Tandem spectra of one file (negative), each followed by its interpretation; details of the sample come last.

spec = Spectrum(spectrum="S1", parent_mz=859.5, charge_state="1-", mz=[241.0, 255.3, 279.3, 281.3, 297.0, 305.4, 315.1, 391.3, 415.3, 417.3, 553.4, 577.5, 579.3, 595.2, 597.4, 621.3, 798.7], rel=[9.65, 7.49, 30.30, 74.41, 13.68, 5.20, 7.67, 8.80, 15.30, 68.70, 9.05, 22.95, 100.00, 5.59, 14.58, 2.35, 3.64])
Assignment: Tentative composition C45H80O13P-. This spectrum alone may not be enough to confirm it. tR 83.7 min. Collision energy 35.

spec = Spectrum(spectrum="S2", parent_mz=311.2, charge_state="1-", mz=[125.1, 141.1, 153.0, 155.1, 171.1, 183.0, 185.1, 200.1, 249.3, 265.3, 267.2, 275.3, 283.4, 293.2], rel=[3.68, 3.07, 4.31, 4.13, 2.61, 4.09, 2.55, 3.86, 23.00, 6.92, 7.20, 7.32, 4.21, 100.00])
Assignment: Tentative composition C18H31O4-. This spectrum alone may not be enough to confirm it. tR 84.0 min. Collision energy 35.

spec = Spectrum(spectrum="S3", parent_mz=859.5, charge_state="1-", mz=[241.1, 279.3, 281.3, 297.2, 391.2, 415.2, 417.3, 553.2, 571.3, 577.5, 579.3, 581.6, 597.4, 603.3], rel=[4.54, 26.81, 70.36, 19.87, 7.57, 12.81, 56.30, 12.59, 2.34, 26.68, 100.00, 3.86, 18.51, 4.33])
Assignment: Tentative composition C45H80O13P-. This spectrum alone may not be enough to confirm it. tR 84.0 min. Collision energy 35.

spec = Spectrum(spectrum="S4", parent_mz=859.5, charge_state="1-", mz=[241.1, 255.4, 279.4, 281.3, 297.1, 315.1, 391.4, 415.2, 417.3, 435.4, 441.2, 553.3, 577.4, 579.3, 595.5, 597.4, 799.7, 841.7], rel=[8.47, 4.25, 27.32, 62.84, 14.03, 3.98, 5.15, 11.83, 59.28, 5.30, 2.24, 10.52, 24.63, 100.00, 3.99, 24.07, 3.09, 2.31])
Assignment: Tentative composition C45H80O13P-. This spectrum alone may not be enough to confirm it. tR 84.1 min. Collision energy 35.

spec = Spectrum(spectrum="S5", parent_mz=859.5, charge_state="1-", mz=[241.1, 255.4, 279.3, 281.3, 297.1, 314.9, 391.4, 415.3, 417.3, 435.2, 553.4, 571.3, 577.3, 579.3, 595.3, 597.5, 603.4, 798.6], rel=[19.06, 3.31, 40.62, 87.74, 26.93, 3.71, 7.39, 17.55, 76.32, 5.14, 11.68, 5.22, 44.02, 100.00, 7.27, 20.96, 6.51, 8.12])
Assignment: Tentative composition C45H80O13P-. This spectrum alone may not be enough to confirm it. tR 84.5 min. Collision energy 35.

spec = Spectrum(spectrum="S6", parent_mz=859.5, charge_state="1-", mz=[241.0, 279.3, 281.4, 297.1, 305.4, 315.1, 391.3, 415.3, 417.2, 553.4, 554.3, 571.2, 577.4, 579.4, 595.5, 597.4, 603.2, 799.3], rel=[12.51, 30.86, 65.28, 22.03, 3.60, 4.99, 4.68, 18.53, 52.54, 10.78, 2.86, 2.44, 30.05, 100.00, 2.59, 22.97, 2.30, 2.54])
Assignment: Tentative composition C45H80O13P-. This spectrum alone may not be enough to confirm it. tR 84.5 min. Collision energy 35.

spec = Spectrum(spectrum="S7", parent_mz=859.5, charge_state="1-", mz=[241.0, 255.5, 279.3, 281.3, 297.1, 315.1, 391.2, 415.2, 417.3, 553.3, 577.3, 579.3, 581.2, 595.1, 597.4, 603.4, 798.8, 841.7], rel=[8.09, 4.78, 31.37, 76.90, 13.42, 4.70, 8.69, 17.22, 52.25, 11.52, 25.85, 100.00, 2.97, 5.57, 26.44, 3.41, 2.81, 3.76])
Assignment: Tentative composition C45H80O13P-. This spectrum alone may not be enough to confirm it. tR 84.9 min. Collision energy 35.

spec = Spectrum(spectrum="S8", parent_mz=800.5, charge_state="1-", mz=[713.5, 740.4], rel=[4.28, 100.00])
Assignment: Tentative composition C43H79NO10P-. This spectrum alone may not be enough to confirm it. tR 84.9 min. Collision energy 35.

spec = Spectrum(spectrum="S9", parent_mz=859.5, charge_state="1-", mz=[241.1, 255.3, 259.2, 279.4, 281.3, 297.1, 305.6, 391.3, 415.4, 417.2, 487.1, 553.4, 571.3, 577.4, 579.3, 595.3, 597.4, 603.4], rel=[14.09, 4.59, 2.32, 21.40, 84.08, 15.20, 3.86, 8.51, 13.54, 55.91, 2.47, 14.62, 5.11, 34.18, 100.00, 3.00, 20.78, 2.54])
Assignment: Tentative composition C45H80O13P-. This spectrum alone may not be enough to confirm it. tR 85.0 min. Collision energy 35.

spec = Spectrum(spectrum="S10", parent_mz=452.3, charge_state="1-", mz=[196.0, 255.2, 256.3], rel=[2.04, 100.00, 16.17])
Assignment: Tentative composition C21H43NO7P-. This scan alone may not settle the call. tR 85.2 min. Collision energy 35.

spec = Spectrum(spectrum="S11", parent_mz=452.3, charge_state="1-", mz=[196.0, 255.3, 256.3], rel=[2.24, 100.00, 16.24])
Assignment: Tentatively the lipid LPE 16:0 (C21H44NO7P, [M-H]-). This scan alone may not settle the call. tR 85.2 min. Collision energy 35.

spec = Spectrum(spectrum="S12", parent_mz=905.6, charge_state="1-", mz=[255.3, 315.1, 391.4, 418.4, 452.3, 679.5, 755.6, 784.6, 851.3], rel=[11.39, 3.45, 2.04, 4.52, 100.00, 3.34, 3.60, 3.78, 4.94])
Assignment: Tentatively the lipid LPE 16:0 (C21H44NO7P, [2M-H]-). Another ion of the same compound would help confirm this. tR 85.3 min. Collision energy 35.

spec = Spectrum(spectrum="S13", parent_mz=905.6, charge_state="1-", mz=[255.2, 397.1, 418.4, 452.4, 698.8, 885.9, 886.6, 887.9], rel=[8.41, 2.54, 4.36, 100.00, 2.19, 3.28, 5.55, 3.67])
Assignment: Tentatively the lipid LPE 16:0 (C21H44NO7P, [2M-H]-). Another ion of the same compound would help confirm this. tR 85.3 min. Collision energy 35.

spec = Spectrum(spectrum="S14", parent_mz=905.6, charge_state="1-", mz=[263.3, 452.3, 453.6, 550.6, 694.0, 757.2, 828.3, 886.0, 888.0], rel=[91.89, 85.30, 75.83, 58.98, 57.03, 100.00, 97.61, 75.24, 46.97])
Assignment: Tentative composition C42H87N2O14P2-. Another ion of the same compound would help confirm this. tR 85.4 min. Collision energy 35.

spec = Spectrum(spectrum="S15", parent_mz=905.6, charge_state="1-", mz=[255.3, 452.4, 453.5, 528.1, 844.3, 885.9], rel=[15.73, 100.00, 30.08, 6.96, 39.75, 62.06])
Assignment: Tentatively the lipid LPE 16:0 (C21H44NO7P, [2M-H]-). Another ion of the same compound would help confirm this. tR 85.5 min. Collision energy 35.

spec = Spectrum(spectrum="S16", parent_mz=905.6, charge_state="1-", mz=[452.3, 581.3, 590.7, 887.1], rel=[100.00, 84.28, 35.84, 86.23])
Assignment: Tentative composition C42H87N2O14P2-. Another ion of the same compound would help confirm this. tR 85.5 min. Collision energy 35.

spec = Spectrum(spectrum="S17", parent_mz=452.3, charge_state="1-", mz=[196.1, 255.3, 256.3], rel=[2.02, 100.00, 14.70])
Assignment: Tentative composition C21H43NO7P-. This scan alone may not settle the call. tR 85.6 min. Collision energy 35.

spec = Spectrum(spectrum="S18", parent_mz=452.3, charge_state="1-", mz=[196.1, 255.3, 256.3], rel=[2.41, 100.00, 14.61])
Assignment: Tentative composition C21H43NO7P-. This scan alone may not settle the call. tR 85.6 min. Collision energy 35.

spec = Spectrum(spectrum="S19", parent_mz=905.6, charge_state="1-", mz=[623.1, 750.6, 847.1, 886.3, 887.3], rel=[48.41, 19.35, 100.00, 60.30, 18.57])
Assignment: Tentative composition C42H87N2O14P2-. Another ion of the same compound would help confirm this. tR 85.7 min. Collision energy 35.

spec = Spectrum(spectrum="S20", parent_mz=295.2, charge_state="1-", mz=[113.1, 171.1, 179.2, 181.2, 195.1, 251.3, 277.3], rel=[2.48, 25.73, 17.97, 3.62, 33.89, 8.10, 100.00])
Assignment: Tentative composition C18H31O3-. This scan alone may not settle the call. tR 87.0 min. Collision energy 35.

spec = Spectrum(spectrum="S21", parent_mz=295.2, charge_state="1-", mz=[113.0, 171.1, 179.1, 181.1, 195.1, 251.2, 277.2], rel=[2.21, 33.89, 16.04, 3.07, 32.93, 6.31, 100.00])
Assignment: Tentative composition C18H31O3-. This scan alone may not settle the call. tR 87.0 min. Collision energy 35.

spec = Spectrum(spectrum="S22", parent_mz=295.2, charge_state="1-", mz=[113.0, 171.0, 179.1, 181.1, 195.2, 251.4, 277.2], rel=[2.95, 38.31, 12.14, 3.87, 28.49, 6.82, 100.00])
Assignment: Tentative composition C18H31O3-. This scan alone may not settle the call. tR 87.0 min. Collision energy 35.

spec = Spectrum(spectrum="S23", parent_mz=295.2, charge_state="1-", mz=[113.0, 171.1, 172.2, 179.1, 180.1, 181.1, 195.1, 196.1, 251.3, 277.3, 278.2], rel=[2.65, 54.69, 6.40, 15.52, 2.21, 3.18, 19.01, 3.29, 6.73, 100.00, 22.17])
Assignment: Tentative composition C18H31O3-. This scan alone may not settle the call. tR 87.1 min. Collision energy 35.

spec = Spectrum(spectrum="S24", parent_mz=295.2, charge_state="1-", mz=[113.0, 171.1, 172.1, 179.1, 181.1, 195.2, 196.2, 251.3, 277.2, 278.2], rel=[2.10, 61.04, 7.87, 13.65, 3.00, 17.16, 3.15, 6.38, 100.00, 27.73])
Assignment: Tentative composition C18H31O3-. This scan alone may not settle the call. tR 87.1 min. Collision energy 35.

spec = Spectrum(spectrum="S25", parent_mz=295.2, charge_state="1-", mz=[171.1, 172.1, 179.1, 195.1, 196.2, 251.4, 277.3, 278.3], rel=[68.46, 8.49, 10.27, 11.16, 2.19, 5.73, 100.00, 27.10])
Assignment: Tentative composition C18H31O3-. This scan alone may not settle the call. tR 87.2 min. Collision energy 35.

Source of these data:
Listed for the study as a whole: food metagenome, blank sample
Mass spectrometer: LTQ-FT (Thermo Fisher Scientific)
This injection: food: Bread; organism: food metagenome
Dataset: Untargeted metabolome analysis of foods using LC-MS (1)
